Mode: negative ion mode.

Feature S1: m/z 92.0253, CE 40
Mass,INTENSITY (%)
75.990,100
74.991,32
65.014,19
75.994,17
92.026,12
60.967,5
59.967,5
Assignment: Best ion formula, uncertain: C4H2N3-. May be an in-source fragment. Some main peaks are unassigned, so the spectrum may be mixed. The spectrum may be mixed. Elutes at 3.9 min.

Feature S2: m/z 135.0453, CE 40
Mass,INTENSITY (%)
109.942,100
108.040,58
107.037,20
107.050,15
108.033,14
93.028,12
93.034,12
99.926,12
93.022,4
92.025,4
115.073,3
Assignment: No annotation. The spectrum may be mixed. Elutes at 3.9 min.

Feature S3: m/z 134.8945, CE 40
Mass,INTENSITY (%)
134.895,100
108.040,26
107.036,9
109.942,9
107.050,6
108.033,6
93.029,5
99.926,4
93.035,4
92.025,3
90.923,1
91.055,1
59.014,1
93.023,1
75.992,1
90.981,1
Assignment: No confident match or formula. The spectrum may be mixed. Elutes at 3.9 min.

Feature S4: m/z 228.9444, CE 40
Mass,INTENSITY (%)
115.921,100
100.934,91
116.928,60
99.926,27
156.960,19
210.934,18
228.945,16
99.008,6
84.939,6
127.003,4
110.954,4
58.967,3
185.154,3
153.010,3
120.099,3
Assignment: Likely inorganic or metal-containing ion. Elutes at 3.9 min.

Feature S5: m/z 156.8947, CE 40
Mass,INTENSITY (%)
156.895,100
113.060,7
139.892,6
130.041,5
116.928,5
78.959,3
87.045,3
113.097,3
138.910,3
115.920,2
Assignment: Likely inorganic or metal-containing ion. The spectrum may be mixed. Elutes at 3.9 min.

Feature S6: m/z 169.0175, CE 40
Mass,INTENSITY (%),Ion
169.018,100,C4H9O5S- (precursor)
125.097,48,
94.981,38,CH3O3S- (C3H6O2 lost)
79.957,16,
151.007,6,C4H7O4S- (H2O lost)
81.953,3,
71.014,3,C3H3O2- (CH6O3S lost)
57.034,2,C3H5O- (CH4O4S lost)
97.066,2,
154.010,2,
123.094,2,
150.988,2,
52.019,2,
Assignment: Best ion formula, uncertain: C4H9O5S-. The spectrum may be mixed. Elutes at 3.9 min.

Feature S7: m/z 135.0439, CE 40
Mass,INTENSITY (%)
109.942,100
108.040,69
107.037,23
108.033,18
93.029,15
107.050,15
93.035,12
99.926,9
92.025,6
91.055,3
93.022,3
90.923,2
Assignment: Unassigned. The spectrum may be mixed. Elutes at 3.9 min.

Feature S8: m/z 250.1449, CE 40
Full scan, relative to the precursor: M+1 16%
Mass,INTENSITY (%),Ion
250.145,100,C14H20NO3- (precursor)
178.051,12,C9H8NO3- (C5H12 lost)
179.058,5,C9H9NO3-•
121.033,3,
234.114,2,C13H16NO3- (CH4 lost)
205.124,2,C13H17O2- (CH3NO lost)
76.105,1,
91.128,1,
61.053,1,
Assignment: Ion C14H20NO3-, likely [M-H]- of C14H21NO3; structure open. Elutes at 3.9 min.

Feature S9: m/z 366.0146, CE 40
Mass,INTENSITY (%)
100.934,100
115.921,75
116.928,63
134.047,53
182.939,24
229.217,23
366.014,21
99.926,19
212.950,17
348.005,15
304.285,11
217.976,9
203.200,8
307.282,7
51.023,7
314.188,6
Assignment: Likely inorganic or metal-containing ion. Elutes at 3.9 min.

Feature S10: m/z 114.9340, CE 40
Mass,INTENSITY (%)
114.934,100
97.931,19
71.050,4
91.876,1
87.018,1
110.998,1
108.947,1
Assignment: Likely inorganic or metal-containing ion. The spectrum may be mixed. Elutes at 3.9 min.

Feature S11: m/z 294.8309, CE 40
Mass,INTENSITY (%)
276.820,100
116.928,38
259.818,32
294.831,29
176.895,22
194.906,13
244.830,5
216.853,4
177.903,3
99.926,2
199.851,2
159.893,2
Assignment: Likely inorganic or metal-containing ion. Elutes at 3.9 min.

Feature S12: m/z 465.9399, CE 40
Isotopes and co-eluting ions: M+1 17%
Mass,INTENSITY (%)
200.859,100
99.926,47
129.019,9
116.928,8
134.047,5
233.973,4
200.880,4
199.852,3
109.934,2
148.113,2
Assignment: Likely inorganic or metal-containing ion. Elutes at 3.9 min.

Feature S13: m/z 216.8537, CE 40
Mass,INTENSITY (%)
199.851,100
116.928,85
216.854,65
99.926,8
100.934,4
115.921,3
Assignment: Likely inorganic or metal-containing ion. Elutes at 3.9 min.

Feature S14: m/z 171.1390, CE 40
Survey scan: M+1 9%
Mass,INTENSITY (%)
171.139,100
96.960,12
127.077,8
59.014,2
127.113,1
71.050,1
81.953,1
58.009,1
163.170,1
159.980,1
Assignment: Ion C10H19O2-, likely [M-H]- of C10H20O2; structure open. Elutes at 3.9 min.

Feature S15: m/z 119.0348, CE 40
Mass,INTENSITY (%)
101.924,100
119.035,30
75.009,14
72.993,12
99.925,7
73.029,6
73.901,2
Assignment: Likely inorganic or metal-containing ion. The spectrum may be mixed. Elutes at 3.9 min.

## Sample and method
MS platform: Thermo Q Exactive HF-X Orbitrap
Study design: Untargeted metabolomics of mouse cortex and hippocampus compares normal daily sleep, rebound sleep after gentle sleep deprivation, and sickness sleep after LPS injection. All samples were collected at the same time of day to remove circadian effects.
Run details: method: data-dependent MS/MS, negative mode; run type: pooled QC; material: Brain; chromatography: HILIC; SeQuant ZIC- pHILIC (150 x 2.1mm,5um)
Project: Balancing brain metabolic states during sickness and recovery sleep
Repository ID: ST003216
